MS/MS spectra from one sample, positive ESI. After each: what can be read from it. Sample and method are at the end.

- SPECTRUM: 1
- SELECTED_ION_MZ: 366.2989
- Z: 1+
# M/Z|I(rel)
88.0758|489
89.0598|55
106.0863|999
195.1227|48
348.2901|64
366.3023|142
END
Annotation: Tentatively the lipid FA 18:3 amide of diethanolamine (C22H39NO3, [M+H]+). tR 314 s.
Peak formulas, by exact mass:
366.3023 C22H40NO3+ precursor
348.2901 C22H38NO2+ (H2O lost)
106.0863 C4H12NO2+
88.0758 C4H10NO+

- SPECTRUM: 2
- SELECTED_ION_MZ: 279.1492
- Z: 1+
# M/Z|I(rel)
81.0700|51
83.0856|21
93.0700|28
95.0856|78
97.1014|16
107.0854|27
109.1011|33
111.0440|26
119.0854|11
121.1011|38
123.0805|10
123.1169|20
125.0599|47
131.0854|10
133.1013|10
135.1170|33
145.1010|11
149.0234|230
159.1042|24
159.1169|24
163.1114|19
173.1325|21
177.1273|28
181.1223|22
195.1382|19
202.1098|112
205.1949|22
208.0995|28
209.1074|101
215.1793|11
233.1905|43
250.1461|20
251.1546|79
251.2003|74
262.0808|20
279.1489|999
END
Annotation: Losses from the precursor: CO to 251.1546. Low-mass fragments fit 173.1325 C13H17+, 159.1169 C12H15+, 135.1170 C10H15+, 123.1169 C9H15+, 121.1011 C9H13+, 109.1011 C8H13+, 107.0854 C8H11+, 97.1014 C7H13+, 95.0856 C7H11+, 93.0700 C7H9+, 83.0856 C6H11+, 81.0700 C6H9+. tR 293 s.

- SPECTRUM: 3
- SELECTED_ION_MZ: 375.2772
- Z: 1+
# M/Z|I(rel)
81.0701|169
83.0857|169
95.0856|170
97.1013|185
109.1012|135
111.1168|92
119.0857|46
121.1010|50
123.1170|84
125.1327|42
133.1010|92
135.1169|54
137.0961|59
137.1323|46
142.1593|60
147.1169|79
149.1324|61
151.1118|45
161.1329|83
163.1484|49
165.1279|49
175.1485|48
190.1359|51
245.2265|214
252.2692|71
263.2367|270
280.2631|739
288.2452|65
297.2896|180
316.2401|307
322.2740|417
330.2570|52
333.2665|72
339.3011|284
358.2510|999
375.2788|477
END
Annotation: Tentative composition C20H40ClN2O2+. tR 309 s.
Peak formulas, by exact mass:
375.2788 C20H40ClN2O2+ precursor
358.2510 C20H37ClNO2+ (NH3 lost)
339.3011 C20H39N2O2+ (HCl lost)
333.2665 C18H38ClN2O+ (C2H2O lost)
330.2570 C19H37ClNO+ (CH3NO lost)
316.2401 C18H35ClNO+ (C2H5NO lost)
297.2896 C18H37N2O+ (C2H3ClO lost)
288.2452 C17H35ClN+ (C3H5NO2 lost)
280.2631 C18H34NO+ (C2H6ClNO lost)
263.2367 C18H31O+
252.2692 C17H34N+
245.2265 C18H29+
190.1359 C10H21ClN+
175.1485 C13H19+
165.1279 C11H17O+
163.1484 C12H19+
161.1329 C12H17+
151.1118 C10H15O+
149.1324 C11H17+
147.1169 C11H15+
142.1593 C9H20N+
137.1323 C10H17+
137.0961 C9H13O+
135.1169 C10H15+
133.1010 C10H13+
125.1327 C9H17+
123.1170 C9H15+
121.1010 C9H13+
119.0857 C9H11+
111.1168 C8H15+
109.1012 C8H13+
97.1013 C7H13+
95.0856 C7H11+
83.0857 C6H11+
81.0701 C6H9+
Possible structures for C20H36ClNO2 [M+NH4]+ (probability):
N-(2-chloroethyl)-11-oxooctadec-9-enamide, CCCCCCCC(=O)C=CCCCCCCCC(=O)NCCCl 0.04
N-(2-chloroethyl)-10-oxooctadec-8-enamide, CCCCCCCCC(=O)C=CCCCCCCC(=O)NCCCl 0.04
N-(2-chloroethyl)-9-oxooctadec-10-enamide, CCCCCCCC=CC(=O)CCCCCCCC(=O)NCCCl 0.03
none of these 0.89

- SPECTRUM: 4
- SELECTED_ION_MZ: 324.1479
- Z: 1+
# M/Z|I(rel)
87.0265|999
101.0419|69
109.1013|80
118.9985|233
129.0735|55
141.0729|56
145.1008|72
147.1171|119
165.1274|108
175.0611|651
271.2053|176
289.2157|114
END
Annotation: Low-mass fragments fit 165.1274 C11H17O+, 147.1171 C11H15+, 145.1008 C11H13+, 109.1013 C8H13+. tR 290 s.

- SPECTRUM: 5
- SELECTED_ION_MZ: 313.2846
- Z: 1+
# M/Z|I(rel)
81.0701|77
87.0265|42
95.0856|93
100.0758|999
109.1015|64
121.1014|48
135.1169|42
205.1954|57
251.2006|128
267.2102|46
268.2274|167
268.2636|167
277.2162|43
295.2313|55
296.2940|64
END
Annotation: Tentative composition C18H37N2O2+. tR 296 s.
Peak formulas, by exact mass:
268.2636 C17H34NO+ (CH3NO lost)
268.2274 C16H30NO2+ (C2H7N lost)
205.1954 C15H25+
135.1169 C10H15+
121.1014 C9H13+
109.1015 C8H13+
100.0758 C5H10NO+
95.0856 C7H11+
81.0701 C6H9+

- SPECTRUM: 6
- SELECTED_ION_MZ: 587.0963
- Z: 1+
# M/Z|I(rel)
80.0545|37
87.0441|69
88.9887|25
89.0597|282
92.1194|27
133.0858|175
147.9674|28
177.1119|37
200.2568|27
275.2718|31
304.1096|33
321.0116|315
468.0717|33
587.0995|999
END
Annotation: Low-mass fragments fit 133.0858 C6H13O3+, 89.0597 C4H9O2+, 87.0441 C4H7O2+. Often a marker: 133.0858 (polyethylene glycol unit), 89.0597 (polyethylene glycol unit); isomers are possible. tR 290 s.

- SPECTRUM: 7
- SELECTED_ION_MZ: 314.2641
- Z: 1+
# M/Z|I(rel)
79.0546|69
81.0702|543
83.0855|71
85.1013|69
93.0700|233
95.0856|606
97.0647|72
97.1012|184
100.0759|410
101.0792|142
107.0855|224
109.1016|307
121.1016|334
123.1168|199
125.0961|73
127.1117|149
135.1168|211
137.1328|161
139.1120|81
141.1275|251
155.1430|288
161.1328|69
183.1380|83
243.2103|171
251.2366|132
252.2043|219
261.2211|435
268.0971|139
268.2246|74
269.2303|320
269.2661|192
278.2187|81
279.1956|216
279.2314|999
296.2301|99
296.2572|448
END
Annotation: Low-mass fragments fit 137.1328 C10H17+, 123.1168 C9H15+, 109.1016 C8H13+, 107.0855 C8H11+, 100.0759 C5H10NO+, 97.1012 C7H13+, 97.0647 C6H9O+, 95.0856 C7H11+, 93.0700 C7H9+, 85.1013 C6H13+, 83.0855 C6H11+, 81.0702 C6H9+, 79.0546 C6H7+. tR 295 s.

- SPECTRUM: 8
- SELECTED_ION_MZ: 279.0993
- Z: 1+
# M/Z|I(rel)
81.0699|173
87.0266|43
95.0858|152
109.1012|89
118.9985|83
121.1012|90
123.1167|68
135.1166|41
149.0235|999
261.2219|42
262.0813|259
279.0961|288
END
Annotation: Low-mass fragments fit 123.1167 C9H15+, 121.1012 C9H13+, 109.1012 C8H13+, 95.0858 C7H11+, 81.0699 C6H9+. Formula candidates: C11H20O6P+ (66% of fragment height). tR 295 s.

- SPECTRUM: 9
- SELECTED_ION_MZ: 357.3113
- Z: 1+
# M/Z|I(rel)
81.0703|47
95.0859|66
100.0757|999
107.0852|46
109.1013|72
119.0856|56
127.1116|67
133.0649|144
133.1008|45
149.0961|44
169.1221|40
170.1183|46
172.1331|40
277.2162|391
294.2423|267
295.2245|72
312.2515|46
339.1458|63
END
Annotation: C20H41N2O3+; most likely C20H40N2O3 as [M+H]+. No structure assigned. tR 296 s.
Peak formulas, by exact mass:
294.2423 C18H32NO2+ (C2H9NO lost)
172.1331 C9H18NO2+
170.1183 C9H16NO2+
169.1221 C10H17O2+
149.0961 C10H13O+
133.1008 C10H13+
133.0649 C9H9O+
127.1116 C8H15O+
119.0856 C9H11+
109.1013 C8H13+
107.0852 C8H11+
100.0757 C5H10NO+
95.0859 C7H11+
81.0703 C6H9+

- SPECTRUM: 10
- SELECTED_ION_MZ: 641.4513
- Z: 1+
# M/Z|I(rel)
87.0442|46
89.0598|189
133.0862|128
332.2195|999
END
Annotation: Tentatively the lipid FA 18:3;O2 amide (C18H31NO3, [2M+Na]+). This ion alone may not settle the call. tR 298 s.
Peak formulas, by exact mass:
332.2195 C18H31NNaO3+
87.0442 C4H7O2+

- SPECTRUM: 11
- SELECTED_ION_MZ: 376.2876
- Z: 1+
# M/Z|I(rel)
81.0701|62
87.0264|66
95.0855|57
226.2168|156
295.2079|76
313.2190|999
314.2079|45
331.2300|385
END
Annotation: Losses from the precursor: C2H7N to 331.2300. Formula candidates: C20H42NO3S+ (83% of fragment height). Top candidate: [M+H]+ of C20H41NO3S. Under C20H42NO3S+: peaks explained: 331.2300 C18H35O3S+, 313.2190 C18H33O2S+, 226.2168 C14H28NO+, 95.0855 C7H11+, 87.0264 C4H7S+, 81.0701 C6H9+. tR 296 s.

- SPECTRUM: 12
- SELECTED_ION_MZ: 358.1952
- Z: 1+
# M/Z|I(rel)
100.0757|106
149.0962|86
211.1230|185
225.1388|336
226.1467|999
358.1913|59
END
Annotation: Formula candidates: C20H28N3OS+ (91% of fragment height). Top candidate: [M+H]+ of C20H27N3OS. Under C20H28N3OS+: fragments: 225.1388 C15H17N2+, 211.1230 C14H15N2+, 149.0962 C10H13O+, 100.0757 C5H10NO+. tR 293 s.

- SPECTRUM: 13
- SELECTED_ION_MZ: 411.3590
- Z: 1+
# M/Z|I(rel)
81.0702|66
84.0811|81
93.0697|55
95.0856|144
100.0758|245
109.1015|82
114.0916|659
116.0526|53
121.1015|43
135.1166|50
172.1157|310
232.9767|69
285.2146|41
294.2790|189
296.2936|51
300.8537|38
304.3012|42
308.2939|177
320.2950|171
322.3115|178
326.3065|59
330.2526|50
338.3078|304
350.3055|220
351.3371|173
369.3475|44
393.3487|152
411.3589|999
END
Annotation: C24H47N2O3+; most likely C24H46N2O3 as [M+H]+. No structure assigned. tR 302 s.
Peak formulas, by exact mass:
411.3589 C24H47N2O3+ precursor
393.3487 C24H45N2O2+ (H2O lost)
369.3475 C22H45N2O2+ (C2H2O lost)
351.3371 C22H43N2O+ (C2H4O2 lost)
350.3055 C22H40NO2+ (C2H7NO lost)
326.3065 C20H40NO2+ (C4H7NO lost)
322.3115 C21H40NO+ (C3H7NO2 lost)
320.2950 C21H38NO+ (C3H9NO2 lost)
308.2939 C20H38NO+
304.3012 C21H38N+
294.2790 C19H36NO+
135.1166 C10H15+
121.1015 C9H13+
114.0916 C6H12NO+
109.1015 C8H13+
100.0758 C5H10NO+
95.0856 C7H11+
93.0697 C7H9+
84.0811 C5H10N+
81.0702 C6H9+

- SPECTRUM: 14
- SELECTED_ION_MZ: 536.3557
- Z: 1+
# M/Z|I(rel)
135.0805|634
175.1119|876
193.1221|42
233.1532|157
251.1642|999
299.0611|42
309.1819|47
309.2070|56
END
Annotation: Low-mass fragments fit 135.0805 C9H11O+. Formula candidates: C28H51NNaO7+ (90% of fragment height). tR 311 s.

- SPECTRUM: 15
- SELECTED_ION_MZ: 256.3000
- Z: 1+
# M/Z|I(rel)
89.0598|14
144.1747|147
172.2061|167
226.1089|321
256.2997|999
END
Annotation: The ion is C17H38N+. tR 295 s.

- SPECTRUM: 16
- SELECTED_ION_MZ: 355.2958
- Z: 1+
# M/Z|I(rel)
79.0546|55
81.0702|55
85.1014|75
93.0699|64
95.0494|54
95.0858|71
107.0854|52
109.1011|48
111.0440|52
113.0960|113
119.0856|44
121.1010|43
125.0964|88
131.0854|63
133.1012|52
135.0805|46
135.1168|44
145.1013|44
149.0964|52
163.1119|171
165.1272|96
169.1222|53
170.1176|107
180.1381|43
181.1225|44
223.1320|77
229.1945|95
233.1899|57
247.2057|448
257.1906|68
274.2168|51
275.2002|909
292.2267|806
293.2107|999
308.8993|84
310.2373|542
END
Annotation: C20H39N2O3+; most likely C20H38N2O3 as [M+H]+. No structure assigned. A better scan would help confirm this. tR 293 s.
Peak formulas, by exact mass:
310.2373 C18H32NO3+ (C2H7N lost)
292.2267 C18H30NO2+ (C2H9NO lost)
274.2168 C18H28NO+ (C2H11NO2 lost)
247.2057 C17H27O+
229.1945 C17H25+
181.1225 C11H17O2+
180.1381 C11H18NO+
170.1176 C9H16NO2+
169.1222 C10H17O2+
165.1272 C11H17O+
163.1119 C11H15O+
149.0964 C10H13O+
145.1013 C11H13+
135.1168 C10H15+
135.0805 C9H11O+
133.1012 C10H13+
131.0854 C10H11+
125.0964 C8H13O+
121.1010 C9H13+
119.0856 C9H11+
113.0960 C7H13O+
111.0440 C6H7O2+
109.1011 C8H13+
107.0854 C8H11+
95.0858 C7H11+
95.0494 C6H7O+
93.0699 C7H9+
85.1014 C6H13+
81.0702 C6H9+
79.0546 C6H7+

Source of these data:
Source: Amycolatopsis
Instrument: Q-Exactive
Preparation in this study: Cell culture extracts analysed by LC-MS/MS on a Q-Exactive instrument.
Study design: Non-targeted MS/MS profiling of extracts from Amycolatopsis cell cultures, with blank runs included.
Sample metadata: material: cell culture extract; method: Q-Exactive LC-MS/MS
Study: Amycolatopsis Extracts
